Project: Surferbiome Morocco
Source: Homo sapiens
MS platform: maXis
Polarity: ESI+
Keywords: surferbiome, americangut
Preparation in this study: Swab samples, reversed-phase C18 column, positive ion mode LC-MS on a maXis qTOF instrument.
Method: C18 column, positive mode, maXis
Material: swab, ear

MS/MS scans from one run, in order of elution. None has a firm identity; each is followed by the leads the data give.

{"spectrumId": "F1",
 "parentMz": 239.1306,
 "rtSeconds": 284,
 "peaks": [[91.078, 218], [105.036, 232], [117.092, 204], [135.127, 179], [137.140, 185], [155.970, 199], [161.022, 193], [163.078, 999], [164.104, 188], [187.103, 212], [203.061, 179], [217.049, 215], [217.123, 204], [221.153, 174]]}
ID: The ion is C13H19O4+. This scan alone may not settle the call. Much of the strong signal is not assigned to this ion.

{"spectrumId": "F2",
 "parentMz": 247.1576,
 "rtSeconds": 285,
 "peaks": [[89.026, 868], [95.051, 78, "C6H7O+"], [117.027, 68], [135.031, 166, "C4H7O5+"], [135.087, 80], [145.089, 999, "C7H13O3+"], [146.093, 137], [169.161, 117, "C11H21O+"], [173.081, 114, "C8H13O4+"], [191.094, 217, "C8H15O5+"], [201.151, 214, "C11H21O3+"], [211.206, 71], [212.071, 85], [247.154, 113, "precursor"]]}
ID: Tentative composition C12H23O5+. This scan alone may not settle the call. Estimated probability 0.78.
Chance of each structure for C12H22O5 [M+H]+: dibutyl (s)-malate, CCCCOC(=O)CC(O)C(=O)OCCCC 0.14 | butyl 2-(2-butoxy-2-oxoethoxy)acetate, CCCCOC(=O)COCC(=O)OCCCC 0.13 | dibutan-2-yl 2-hydroxybutanedioate, CCC(C)OC(=O)CC(O)C(=O)OC(C)CC 0.03 | other 0.70

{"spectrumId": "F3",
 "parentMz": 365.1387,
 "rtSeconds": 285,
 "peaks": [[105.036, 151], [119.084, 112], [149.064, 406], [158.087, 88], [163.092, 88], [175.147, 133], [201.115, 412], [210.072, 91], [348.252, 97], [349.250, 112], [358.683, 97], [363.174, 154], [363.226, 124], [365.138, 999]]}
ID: Tentative composition C20H22NaO5+. This ion alone may not settle the call.

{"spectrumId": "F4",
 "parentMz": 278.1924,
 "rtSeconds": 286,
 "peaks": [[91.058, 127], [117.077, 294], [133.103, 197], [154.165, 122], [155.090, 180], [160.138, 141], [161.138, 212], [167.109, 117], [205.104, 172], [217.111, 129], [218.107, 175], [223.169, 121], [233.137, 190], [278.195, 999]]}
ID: Tentative composition C20H24N+. This scan alone may not settle the call. Much of the strong signal is not assigned to this ion.

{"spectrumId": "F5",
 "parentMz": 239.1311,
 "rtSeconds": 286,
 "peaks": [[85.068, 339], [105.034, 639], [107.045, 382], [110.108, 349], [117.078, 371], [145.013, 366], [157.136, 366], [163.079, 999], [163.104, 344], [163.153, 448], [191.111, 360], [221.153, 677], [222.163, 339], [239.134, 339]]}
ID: The ion is C13H19O4+. This scan alone may not settle the call. Much of the strong signal is not assigned to this ion.

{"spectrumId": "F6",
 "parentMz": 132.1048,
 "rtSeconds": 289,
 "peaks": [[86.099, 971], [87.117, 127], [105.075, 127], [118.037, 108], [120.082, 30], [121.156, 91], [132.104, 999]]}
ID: Neutral losses: CH2O2 to 86.099. Formula: undetermined. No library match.

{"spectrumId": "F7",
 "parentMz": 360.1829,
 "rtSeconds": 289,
 "peaks": [[105.035, 414, "C7H5O+"], [127.120, 88], [135.121, 89], [147.084, 87], [149.845, 85], [154.999, 88], [163.078, 999, "C10H11O2+"], [164.086, 123], [198.123, 95], [297.686, 87], [340.253, 89], [341.198, 117], [341.266, 89], [344.158, 110]]}
ID: Tentative composition C20H26NO5+. Estimated probability 0.80.

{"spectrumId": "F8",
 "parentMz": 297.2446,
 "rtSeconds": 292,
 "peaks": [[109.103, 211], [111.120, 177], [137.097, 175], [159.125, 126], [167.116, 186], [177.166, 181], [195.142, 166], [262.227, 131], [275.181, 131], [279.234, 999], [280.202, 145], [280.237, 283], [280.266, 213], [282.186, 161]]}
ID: Tentative composition C18H33O3+. Much of the strong signal is not assigned to this ion.

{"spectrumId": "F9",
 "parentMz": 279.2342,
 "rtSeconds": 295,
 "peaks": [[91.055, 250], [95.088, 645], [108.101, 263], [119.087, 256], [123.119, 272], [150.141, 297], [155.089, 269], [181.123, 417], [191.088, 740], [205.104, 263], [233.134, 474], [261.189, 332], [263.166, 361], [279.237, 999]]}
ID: Tentative composition C18H31O2+.

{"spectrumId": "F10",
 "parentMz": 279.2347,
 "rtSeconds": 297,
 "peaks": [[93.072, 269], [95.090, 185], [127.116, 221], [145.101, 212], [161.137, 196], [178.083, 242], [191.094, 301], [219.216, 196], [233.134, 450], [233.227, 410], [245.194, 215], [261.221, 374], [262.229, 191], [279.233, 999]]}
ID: Tentative composition C18H31O2+.

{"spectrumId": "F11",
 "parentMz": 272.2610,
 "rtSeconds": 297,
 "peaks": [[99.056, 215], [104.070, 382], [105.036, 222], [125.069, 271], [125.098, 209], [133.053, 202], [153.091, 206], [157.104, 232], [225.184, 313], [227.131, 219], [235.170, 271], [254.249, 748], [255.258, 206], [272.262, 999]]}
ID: Tentative composition C16H34NO2+. Much of the strong signal is not assigned to this ion.

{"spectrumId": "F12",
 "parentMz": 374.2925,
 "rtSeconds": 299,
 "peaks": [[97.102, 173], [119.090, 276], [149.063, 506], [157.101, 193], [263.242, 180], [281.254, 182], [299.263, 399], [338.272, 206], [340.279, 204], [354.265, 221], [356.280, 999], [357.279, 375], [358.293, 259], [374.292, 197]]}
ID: Tentative composition C20H40NO5+.

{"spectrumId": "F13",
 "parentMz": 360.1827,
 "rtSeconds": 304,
 "peaks": [[105.035, 183, "C7H5O+"], [155.067, 64], [163.078, 999, "C10H11O2+"], [164.081, 133], [175.123, 63], [189.118, 69], [202.973, 65], [217.111, 62, "C10H17O5+"], [217.199, 69], [277.206, 71], [322.967, 64], [334.172, 64], [343.163, 86], [350.739, 65]]}
ID: Tentative composition C20H26NO5+. This scan alone may not settle the call. Estimated probability 0.85.

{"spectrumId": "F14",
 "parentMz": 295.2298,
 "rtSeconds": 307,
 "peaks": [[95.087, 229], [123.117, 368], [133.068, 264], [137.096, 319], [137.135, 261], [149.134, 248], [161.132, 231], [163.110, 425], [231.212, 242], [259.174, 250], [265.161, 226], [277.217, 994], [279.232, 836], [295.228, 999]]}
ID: Tentative composition C18H31O3+.

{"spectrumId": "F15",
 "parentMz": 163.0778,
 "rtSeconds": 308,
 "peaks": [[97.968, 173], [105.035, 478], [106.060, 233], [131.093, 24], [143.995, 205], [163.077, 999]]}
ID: The ion is C10H11O2+. This scan alone may not settle the call.

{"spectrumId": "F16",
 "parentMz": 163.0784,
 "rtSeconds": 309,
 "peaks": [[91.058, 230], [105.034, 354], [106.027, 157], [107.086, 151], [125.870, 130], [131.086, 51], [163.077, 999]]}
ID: Ion C10H11O2+, likely [M+H]+ of C10H10O2; structure open.

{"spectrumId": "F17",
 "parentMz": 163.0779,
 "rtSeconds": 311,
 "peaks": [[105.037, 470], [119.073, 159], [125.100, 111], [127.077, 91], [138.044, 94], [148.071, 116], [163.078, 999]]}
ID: The ion is C10H11O2+. This scan alone may not settle the call.

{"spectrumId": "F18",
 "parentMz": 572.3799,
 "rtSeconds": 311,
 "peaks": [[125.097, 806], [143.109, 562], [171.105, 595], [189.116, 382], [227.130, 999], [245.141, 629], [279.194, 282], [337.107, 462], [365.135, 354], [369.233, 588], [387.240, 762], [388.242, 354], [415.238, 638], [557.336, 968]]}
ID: Formula: undetermined. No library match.

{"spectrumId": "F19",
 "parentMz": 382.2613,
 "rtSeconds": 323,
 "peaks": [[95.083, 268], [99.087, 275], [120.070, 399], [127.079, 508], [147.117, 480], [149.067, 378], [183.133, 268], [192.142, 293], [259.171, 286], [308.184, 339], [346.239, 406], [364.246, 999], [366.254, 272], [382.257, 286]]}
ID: Tentative composition C21H36NO5+. Much of the strong signal is not assigned to this ion.

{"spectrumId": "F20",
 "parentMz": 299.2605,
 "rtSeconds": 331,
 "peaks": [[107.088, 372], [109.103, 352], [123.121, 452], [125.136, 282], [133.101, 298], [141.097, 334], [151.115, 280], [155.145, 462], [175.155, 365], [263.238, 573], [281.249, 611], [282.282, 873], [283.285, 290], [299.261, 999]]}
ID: The ion is C18H35O3+.

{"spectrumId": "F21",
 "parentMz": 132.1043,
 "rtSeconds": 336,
 "peaks": [[86.099, 996, "C5H12N+"], [87.101, 176], [96.930, 32], [102.037, 207], [118.902, 49], [132.104, 999, "precursor"]]}
ID: Ion C6H14NO2+, likely [M+H]+ of C6H13NO2; structure open. Likely class: Carboxylic acids and derivatives. This scan alone may not settle the call. Estimated probability 0.89.
Chance of each structure for C6H13NO2 [M+H]+: 2-(propylamino)propanoic acid, CCCNC(C)C(=O)O 0.08 | Leucine, CC(C)CC(N)C(=O)O 0.07 | other 0.85

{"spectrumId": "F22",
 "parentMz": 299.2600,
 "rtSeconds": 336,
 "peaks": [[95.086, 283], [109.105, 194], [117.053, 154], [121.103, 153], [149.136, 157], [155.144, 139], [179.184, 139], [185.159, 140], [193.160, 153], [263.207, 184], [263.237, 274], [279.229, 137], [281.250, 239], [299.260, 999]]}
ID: The ion is C18H35O3+.

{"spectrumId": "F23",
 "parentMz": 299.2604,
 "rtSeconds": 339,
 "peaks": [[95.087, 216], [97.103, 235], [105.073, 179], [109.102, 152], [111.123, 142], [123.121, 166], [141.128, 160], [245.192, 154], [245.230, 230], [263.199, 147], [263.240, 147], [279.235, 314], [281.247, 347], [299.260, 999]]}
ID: The ion is C18H35O3+. Much of the strong signal is not assigned to this ion.

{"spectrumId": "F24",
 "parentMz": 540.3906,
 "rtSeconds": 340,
 "peaks": [[81.072, 424, "C6H9+"], [95.052, 760, "C6H7O+"], [95.088, 458, "C7H11+"], [107.088, 488, "C8H11+"], [125.098, 999, "C8H13O+"], [133.102, 474, "C10H13+"], [143.106, 939, "C8H15O2+"], [147.119, 424, "C11H15+"], [149.136, 488], [175.151, 481, "C13H19+"], [193.162, 541, "C13H21O+"], [209.158, 730], [227.170, 461], [538.340, 619]]}
ID: Tentative composition C30H54NO7+. This spectrum alone may not be enough to confirm it. Estimated probability 0.55.

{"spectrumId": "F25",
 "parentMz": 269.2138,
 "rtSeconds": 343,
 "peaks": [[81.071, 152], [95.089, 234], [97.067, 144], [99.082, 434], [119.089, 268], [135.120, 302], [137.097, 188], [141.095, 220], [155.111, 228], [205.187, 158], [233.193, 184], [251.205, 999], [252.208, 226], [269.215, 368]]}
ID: Tentative composition C16H29O3+.

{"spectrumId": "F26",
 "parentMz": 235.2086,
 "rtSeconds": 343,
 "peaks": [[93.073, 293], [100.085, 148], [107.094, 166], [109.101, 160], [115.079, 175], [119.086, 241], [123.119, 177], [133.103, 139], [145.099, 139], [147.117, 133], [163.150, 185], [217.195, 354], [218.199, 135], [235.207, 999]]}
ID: Tentative composition C16H27O+.

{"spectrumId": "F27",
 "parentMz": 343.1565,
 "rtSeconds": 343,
 "peaks": [[105.037, 276], [119.052, 101], [149.062, 234, "C9H9O2+"], [163.077, 999, "C10H11O2+"], [164.080, 78], [181.137, 67], [200.151, 83], [217.202, 112], [221.083, 66, "C12H13O4+"], [249.222, 95], [269.196, 72], [307.229, 72], [325.238, 110], [341.112, 82]]}
ID: Likely Di(propylene glycol) dibenzoate, CC(COCC(C)OC(=O)c1ccccc1)OC(=O)c1ccccc1 or a close isomer (C20H22O5, [M+H]+). Estimated probability 0.74.
Chance of each structure for C20H22O5 [M+H]+: Di(propylene glycol) dibenzoate, CC(COCC(C)OC(=O)c1ccccc1)OC(=O)c1ccccc1 0.43 | 3-(3-benzoyloxypropoxy)propyl benzoate, O=C(OCCCOCCCOC(=O)c1ccccc1)c1ccccc1 0.06 | 2-(2-benzoyloxypropoxy)propyl benzoate, CC(COC(=O)c1ccccc1)OCC(C)OC(=O)c1ccccc1 0.06 | other 0.45

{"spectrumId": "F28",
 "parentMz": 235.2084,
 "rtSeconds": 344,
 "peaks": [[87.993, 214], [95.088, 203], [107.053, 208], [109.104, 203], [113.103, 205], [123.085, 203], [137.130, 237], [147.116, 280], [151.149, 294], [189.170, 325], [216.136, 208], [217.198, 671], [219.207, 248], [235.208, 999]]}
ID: Tentative composition C16H27O+. Much of the strong signal is not assigned to this ion.

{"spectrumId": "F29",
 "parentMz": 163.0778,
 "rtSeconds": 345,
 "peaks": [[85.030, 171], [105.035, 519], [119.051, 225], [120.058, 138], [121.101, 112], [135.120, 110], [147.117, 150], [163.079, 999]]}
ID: Neutral losses: C6H6 to 85.030. Low-mass fragments fit 85.030 C4H5O2+. Ranked ion formulas (unconfirmed): C10H11O2+, score 0.48. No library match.
